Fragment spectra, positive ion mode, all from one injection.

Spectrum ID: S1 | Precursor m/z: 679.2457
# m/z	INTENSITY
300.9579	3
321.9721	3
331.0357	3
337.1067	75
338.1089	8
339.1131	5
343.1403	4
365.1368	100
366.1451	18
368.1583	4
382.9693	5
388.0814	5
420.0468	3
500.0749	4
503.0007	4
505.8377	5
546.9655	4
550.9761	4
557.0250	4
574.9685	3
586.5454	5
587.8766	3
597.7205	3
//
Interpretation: Unknown. Retention 0.5 min.

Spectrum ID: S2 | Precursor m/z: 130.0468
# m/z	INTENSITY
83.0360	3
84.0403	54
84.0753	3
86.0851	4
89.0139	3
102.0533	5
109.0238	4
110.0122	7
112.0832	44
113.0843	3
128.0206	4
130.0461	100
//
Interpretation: The ion is C3H9NNaO3+. This scan alone may not settle the call. Retention 0.3 min.
Peak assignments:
  84.0403 = C2H7NNaO+
  130.0461 = precursor

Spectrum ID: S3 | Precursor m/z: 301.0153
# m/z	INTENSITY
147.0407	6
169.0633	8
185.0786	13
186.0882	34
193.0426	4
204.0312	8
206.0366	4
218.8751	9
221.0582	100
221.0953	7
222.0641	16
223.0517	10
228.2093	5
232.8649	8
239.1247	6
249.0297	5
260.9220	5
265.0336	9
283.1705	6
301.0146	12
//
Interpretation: Neutral losses: SO3 to 221.0582. Formula candidates: C10H10ClN4O3S+ (score 0.11, explains 46%). Retention 0.9 min.

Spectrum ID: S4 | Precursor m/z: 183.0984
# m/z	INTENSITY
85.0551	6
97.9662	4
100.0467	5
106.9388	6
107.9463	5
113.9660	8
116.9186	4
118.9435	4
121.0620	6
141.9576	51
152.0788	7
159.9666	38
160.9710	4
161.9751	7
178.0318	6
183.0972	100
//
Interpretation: Reads as inorganic or metal-containing ion. Retention 1.4 min.

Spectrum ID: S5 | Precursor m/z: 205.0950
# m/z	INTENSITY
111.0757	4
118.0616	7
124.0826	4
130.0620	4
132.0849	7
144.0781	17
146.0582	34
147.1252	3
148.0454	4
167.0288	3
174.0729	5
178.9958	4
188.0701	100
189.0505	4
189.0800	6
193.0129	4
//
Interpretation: Likely Tryptophan, NC(Cc1c[nH]c2ccccc12)C(=O)O (C11H12N2O2, [M+H]+). Likely class: Indoles and derivatives. This scan alone may not settle the call. Retention 1.4 min.
Possible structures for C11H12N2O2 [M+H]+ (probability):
  Tryptophan, NC(Cc1c[nH]c2ccccc12)C(=O)O: 87%
  something else: 13%
Peak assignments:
  146.0582 = C9H8NO+
  188.0701 = C11H10NO2+

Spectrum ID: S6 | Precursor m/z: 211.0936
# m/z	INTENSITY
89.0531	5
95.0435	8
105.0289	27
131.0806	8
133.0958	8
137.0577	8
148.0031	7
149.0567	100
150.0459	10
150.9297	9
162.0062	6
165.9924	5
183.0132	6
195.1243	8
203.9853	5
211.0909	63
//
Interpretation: Ion formula probably C9H16NaO4+. This scan alone may not settle the call. Retention 0.9 min.
Peak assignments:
  105.0289 = C5H6NaO+
  149.0567 = C7H10NaO2+
  211.0909 = precursor

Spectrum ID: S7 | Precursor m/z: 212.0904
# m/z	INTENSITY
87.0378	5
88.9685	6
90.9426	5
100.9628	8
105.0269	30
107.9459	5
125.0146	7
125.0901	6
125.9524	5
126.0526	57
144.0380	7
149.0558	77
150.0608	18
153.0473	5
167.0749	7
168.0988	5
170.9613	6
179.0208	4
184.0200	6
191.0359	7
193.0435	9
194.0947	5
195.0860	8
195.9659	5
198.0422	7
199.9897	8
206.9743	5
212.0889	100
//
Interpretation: Ion C10H14NO4+, likely [M+NH4]+ of C10H10O4; structure open. Much of the strong signal is not assigned to this ion. Retention 0.5 min.

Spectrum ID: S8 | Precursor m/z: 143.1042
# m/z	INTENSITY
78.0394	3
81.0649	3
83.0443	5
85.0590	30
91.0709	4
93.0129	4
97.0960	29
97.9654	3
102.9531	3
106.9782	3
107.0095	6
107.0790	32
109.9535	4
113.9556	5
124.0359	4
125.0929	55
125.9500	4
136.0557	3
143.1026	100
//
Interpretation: Ion formula probably C6H16NaO2+. Another ion of the same compound would help confirm this. Retention 1.5 min.

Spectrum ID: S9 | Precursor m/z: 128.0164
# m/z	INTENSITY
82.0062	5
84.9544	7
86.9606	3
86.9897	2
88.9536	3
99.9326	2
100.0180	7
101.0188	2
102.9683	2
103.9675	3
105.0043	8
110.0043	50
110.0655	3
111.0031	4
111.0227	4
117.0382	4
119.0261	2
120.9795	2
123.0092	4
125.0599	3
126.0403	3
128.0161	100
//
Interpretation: Tentatively Pyrithione, On1ccccc1=S (C5H5NOS, [M+H]+). Likely class: Pyridines and derivatives. This scan alone may not settle the call. Retention 0.2 min.
Possible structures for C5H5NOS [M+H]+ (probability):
  Pyrithione, On1ccccc1=S: 62%
  something else: 38%
Peak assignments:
  86.9897 = C3H3OS+
  110.0043 = C5H4NS+
  128.0161 = precursor

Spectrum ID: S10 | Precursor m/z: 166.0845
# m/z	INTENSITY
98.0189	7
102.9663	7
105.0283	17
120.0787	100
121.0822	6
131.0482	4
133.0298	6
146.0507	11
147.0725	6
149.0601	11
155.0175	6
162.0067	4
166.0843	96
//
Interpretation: Tentatively Phenylalanine, NC(Cc1ccccc1)C(=O)O (C9H11NO2, [M+H]+). This scan alone may not settle the call. Retention 0.7 min.
Possible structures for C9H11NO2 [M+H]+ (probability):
  Phenylalanine, NC(Cc1ccccc1)C(=O)O: 68%
  something else: 32%
Peak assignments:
  120.0787 = C8H10N+
  131.0482 = C9H7O+
  149.0601 = C9H9O2+
  166.0843 = precursor

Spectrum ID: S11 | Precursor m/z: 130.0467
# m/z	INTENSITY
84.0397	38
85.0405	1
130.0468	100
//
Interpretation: The ion is C3H9NNaO3+. This scan alone may not settle the call. Retention 0.3 min.

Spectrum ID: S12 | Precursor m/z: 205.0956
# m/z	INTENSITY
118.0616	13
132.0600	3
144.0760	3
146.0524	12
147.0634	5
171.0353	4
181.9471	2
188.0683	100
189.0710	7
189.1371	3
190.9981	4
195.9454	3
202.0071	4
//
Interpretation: Ion C11H13N2O2+, likely [M+H]+ of C11H12N2O2; structure open. This scan alone may not settle the call. Retention 1.3 min.
Possible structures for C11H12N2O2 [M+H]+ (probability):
  Tryptophan, NC(Cc1c[nH]c2ccccc12)C(=O)O: 37%
  2-(1H-indol-3-ylmethylamino)acetic acid, O=C(O)CNCc1c[nH]c2ccccc12: 18%
  something else: 45%
Peak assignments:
  188.0683 = C11H10NO2+

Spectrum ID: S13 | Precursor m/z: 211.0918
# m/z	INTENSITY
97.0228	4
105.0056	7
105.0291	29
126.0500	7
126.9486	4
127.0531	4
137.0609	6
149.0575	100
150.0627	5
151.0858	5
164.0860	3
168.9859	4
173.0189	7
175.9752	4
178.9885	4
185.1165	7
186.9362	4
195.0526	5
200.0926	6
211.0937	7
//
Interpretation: Ion formula probably C9H16NaO4+. This scan alone may not settle the call. Retention 0.5 min.
Peak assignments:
  105.0291 = C5H6NaO+
  211.0937 = precursor

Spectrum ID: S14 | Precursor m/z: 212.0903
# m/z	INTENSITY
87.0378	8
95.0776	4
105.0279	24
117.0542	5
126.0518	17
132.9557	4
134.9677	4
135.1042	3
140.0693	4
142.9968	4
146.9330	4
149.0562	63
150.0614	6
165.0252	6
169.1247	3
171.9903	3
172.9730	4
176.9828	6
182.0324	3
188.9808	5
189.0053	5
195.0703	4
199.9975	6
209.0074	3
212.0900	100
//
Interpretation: Ion C10H14NO4+, likely [M+NH4]+ of C10H10O4; structure open. Much of the strong signal is not assigned to this ion. Retention 0.5 min.

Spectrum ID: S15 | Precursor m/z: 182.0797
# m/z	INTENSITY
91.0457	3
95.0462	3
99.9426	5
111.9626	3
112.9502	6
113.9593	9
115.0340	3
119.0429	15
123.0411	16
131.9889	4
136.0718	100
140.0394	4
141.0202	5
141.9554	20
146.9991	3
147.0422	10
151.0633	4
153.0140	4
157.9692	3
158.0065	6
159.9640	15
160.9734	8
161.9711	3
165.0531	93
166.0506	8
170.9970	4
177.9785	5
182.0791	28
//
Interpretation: The ion is C9H12NO3+. This scan alone may not settle the call. Retention 0.4 min.

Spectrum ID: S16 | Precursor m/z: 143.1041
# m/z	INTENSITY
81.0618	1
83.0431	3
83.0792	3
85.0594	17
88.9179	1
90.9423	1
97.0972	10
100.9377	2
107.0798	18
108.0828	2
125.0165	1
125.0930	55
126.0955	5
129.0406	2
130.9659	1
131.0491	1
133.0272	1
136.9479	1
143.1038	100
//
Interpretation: Ion formula probably C6H16NaO2+. Another ion of the same compound would help confirm this. Retention 1.5 min.
Peak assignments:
  125.0930 = C6H14NaO+
  143.1038 = precursor

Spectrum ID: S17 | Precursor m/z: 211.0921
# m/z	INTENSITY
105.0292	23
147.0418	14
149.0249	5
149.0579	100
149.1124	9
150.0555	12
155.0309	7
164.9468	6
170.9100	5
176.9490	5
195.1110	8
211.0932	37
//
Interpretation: Ion formula probably C9H16NaO4+. This scan alone may not settle the call. Retention 0.9 min.

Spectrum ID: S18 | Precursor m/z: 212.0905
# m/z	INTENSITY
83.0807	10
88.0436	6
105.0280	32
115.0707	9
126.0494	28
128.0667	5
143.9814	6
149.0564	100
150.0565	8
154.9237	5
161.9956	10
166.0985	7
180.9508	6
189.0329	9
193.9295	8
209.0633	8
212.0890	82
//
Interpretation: Ion formula probably C10H14NO4+. Much of the strong signal is not assigned to this ion. Retention 0.5 min.

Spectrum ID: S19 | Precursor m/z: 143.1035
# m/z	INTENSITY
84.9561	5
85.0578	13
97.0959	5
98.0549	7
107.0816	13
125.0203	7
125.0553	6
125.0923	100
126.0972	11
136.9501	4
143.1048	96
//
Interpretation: Ion formula probably C6H16NaO2+. Another ion of the same compound would help confirm this. Retention 1.5 min.
Peak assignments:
  125.0923 = C6H14NaO+
  143.1048 = precursor

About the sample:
Source: Homo sapiens
Mass spectrometer: maXis
Study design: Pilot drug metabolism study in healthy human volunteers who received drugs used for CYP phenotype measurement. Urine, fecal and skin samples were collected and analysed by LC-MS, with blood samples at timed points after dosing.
This injection: material: skin; clinical group: healthy
Title: DrugMetabolism
